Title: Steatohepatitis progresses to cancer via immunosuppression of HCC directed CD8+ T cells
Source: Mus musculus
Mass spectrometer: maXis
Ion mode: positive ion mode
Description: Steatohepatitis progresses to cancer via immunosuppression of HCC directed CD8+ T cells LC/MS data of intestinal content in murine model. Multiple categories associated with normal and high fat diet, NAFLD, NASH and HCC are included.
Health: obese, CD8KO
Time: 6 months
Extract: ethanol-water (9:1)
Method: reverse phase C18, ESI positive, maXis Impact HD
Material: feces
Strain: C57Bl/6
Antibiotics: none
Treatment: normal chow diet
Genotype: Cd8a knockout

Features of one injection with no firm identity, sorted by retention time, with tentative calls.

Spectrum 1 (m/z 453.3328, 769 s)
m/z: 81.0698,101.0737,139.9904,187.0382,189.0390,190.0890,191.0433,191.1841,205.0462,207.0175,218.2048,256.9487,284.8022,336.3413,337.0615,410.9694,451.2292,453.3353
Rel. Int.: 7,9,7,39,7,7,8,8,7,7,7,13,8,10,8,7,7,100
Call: Best ion formula, uncertain: C30H45O3+. This scan alone may not settle the call.

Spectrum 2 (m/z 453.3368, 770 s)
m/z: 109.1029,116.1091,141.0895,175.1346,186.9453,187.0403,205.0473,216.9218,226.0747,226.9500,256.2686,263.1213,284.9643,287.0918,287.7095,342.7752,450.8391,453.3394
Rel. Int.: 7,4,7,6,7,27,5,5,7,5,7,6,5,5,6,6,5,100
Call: Best ion formula, uncertain: C30H45O3+. This scan alone may not settle the call.

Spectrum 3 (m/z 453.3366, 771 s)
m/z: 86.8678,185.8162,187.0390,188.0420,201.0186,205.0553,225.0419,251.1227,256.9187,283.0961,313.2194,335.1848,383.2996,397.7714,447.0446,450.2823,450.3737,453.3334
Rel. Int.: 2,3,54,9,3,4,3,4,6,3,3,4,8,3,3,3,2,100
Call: Best ion formula, uncertain: C30H45O3+. Estimated probability 0.57.
Assigned peaks: 187.0390 = C11H7O3+; 313.2194 = C21H29O2+; 453.3334 = C30H45O3+ (precursor)

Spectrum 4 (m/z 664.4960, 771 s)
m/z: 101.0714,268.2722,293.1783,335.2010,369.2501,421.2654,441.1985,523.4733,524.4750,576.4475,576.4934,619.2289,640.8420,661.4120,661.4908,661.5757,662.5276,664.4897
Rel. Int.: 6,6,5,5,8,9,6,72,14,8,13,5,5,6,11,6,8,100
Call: Best ion formula, uncertain: C35H71NO8P+.

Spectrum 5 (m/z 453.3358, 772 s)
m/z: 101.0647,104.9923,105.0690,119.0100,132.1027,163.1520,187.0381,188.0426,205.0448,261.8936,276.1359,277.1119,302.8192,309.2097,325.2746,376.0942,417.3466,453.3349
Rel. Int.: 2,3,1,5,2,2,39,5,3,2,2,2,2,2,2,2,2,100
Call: Best ion formula, uncertain: C30H45O3+. This scan alone may not settle the call. Estimated probability 0.75.
Assigned peaks: 187.0381 = C11H7O3+; 325.2746 = C20H37O3+; 453.3349 = C30H45O3+ (precursor)

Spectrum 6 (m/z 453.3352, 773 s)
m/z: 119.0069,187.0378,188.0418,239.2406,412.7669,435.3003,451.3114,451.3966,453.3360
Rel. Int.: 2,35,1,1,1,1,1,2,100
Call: Best ion formula, uncertain: C30H45O3+. This scan alone may not settle the call. Estimated probability 0.75.
Assigned peaks: 187.0378 = C11H7O3+; 453.3360 = C30H45O3+ (precursor)

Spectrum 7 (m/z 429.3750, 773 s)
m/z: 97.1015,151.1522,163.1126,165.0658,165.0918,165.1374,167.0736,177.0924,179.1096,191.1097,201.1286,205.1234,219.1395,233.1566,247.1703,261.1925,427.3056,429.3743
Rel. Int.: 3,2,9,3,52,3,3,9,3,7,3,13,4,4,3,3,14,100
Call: Ion C29H49O2+, likely [M+H]+ of C29H48O2; structure open. Class: Prenol lipids. Estimated probability 0.83.
Assigned peaks: 97.1015 = C7H13+; 163.1126 = C11H15O+; 165.0918 = C10H13O2+; 177.0924 = C11H13O2+; 201.1286 = C14H17O+; 205.1234 = C13H17O2+; 219.1395 = C14H19O2+; 247.1703 = C16H23O2+; 429.3743 = C29H49O2+ (precursor)
Candidates for C29H48O2 [M+H]+, with the chance of each: Cc1c(C)c2c(c(C)c1O)CCC(C)(C=CCC(C)CCCC(C)CCCC(C)C)O2 0.25; Cc1c(C)c2c(c(C)c1O)CCC(C)(CCCC(C)CCCC(C)CCC1CC1C)O2 0.04; C=C(C)C(CCC(C)CCCC(C)C)CCC1(C)CCc2c(C)c(O)c(C)c(C)c2O1 0.03; not listed 0.68

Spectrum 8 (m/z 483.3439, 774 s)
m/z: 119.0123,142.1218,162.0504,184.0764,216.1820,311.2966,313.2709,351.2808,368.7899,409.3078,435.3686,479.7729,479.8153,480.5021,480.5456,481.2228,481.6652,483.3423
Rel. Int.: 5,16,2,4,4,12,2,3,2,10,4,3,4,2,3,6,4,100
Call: Candidate ion formulas, none certain: C26H47N2O6+, score 0.09. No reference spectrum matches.
